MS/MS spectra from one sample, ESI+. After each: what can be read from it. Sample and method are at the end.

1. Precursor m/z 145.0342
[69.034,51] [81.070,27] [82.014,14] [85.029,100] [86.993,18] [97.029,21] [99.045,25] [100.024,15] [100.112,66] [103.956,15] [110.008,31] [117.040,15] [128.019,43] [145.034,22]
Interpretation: Losses from the precursor: CO to 117.040. By mass alone: 99.045 C5H7O2+, 69.034 C4H5O+. No formula scored well. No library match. Retention 1.6 min.

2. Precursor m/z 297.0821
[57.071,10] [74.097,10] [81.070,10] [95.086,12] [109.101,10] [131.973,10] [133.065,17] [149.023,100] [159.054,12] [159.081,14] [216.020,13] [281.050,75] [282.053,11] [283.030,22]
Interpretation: Likely siloxane background ion. A better scan would help confirm this. Retention 8.5 min.

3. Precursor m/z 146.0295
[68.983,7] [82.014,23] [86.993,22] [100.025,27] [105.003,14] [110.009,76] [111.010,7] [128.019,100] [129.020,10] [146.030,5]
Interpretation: Probably not a sample metabolite as such: magnesium adduct ion, MgC3H8NO4+. Retention 1.3 min.

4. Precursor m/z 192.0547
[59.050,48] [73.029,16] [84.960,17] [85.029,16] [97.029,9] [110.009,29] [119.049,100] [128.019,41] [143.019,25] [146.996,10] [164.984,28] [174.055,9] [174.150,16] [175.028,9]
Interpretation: Probably not a sample metabolite as such: iron adduct ion, FeC5H16N2O2+. A better scan would help confirm this. Retention 1.5 min.

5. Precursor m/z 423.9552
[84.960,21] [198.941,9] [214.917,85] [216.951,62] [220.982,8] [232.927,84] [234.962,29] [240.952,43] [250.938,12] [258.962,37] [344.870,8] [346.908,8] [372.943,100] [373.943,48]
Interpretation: Likely inorganic or metal-containing ion. Retention 1.2 min.

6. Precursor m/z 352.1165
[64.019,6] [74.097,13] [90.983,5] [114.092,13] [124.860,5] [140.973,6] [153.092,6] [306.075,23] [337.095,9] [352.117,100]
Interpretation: [M+H]+ of C20H17NO5; best candidate, uncertain: Oxoglaucine, COc1cc2c(cc1OC)-c1c(OC)c(OC)cc3ccnc(c13)C2=O. Retention 8.1 min.

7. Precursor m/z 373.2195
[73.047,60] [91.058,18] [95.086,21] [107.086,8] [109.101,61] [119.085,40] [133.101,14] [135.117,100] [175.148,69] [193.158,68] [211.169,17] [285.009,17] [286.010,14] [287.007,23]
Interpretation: C19H33O7+; most likely C19H32O7 as [M+H]+. No structure assigned. Likely class: Fatty Acyls. Retention 7.7 min.
Peaks: 211.169: C13H23O2+ | 193.158: C13H21O+ | 175.148: C13H19+ | 135.117: C10H15+ | 133.101: C10H13+ | 119.085: C9H11+ | 109.101: C8H13+ | 107.086: C8H11+ | 95.086: C7H11+
Structure candidates for C19H32O7 [M+H]+, most likely first: CC1=CC(=O)CC(C)(C)C1CCC(C)OC1OC(CO)C(O)C(O)C1O (12%) | something else (88%)

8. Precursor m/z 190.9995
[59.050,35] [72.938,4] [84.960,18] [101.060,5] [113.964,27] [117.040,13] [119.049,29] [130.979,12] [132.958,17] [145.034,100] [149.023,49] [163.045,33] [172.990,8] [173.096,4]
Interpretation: Losses from the precursor: C2H4O2 to 130.979. No formula scored well. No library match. Retention 1.7 min.

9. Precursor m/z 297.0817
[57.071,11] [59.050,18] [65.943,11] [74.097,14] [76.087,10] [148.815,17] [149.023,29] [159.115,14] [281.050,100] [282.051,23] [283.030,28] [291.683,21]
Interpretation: Likely siloxane background ion. A better scan would help confirm this. Retention 6.9 min.

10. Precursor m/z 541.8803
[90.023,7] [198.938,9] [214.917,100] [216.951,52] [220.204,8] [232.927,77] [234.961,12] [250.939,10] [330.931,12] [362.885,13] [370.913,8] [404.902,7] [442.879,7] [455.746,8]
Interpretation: Likely inorganic or metal-containing ion. Retention 1.2 min.

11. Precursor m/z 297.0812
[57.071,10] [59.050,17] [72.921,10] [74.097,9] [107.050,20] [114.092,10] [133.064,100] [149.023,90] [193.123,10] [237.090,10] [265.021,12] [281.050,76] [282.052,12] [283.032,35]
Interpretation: By mass alone: 107.050 C7H7O+, 74.097 C4H12N+, 59.050 C3H7O+, 57.071 C4H9+. No formula scored well. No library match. Retention 8.0 min.

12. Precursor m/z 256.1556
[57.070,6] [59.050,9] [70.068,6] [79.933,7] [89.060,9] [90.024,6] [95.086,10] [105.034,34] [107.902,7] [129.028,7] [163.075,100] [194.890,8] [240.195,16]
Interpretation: By mass alone: 95.086 C7H11+, 89.060 C4H9O2+, 59.050 C3H7O+, 57.070 C4H9+. No formula scored well. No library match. Retention 8.2 min.

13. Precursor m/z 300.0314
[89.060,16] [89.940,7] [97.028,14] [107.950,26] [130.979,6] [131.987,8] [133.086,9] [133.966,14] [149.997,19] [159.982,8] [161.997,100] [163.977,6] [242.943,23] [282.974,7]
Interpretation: Probably not a sample metabolite as such: iron adduct ion, FeC9H16N4O2S+. Retention 1.6 min.

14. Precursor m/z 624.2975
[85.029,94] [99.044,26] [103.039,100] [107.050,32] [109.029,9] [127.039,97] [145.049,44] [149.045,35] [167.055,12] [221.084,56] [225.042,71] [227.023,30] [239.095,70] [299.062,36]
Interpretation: Composition C31H46NO12+; not identified further. A better scan would help confirm this. Retention 8.1 min.
Peaks: 299.062: C9H15O11+ | 239.095: C15H13NO2+• | 225.042: C13H7NO3+• | 221.084: C15H11NO+• | 167.055: C5H11O6+ | 149.045: C5H9O5+ | 145.049: C6H9O4+ | 127.039: C6H7O3+ | 109.029: C6H5O2+ | 107.050: C7H7O+ | 103.039: C4H7O3+ | 99.044: C5H7O2+ | 85.029: C4H5O2+

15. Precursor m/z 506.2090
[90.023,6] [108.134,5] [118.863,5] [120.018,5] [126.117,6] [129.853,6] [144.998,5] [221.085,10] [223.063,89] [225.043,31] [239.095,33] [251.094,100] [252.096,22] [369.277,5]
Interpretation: Likely siloxane background ion. Retention 8.3 min.

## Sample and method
The study covers: Bacteria, Fungi
Mass spectrometer: Q Exactive Plus
Study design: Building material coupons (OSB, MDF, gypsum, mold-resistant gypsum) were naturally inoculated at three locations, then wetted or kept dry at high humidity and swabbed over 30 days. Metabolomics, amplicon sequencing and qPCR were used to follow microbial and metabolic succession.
Preparation in this study: Swabs preserved in 50% ethanol; HPLC-MS/MS on Q Exactive, XBridge BEH Shield RP18 column, water/acetonitrile with 0.1% formic acid, positive mode, HCD MS2; Compound Discoverer processing.
Run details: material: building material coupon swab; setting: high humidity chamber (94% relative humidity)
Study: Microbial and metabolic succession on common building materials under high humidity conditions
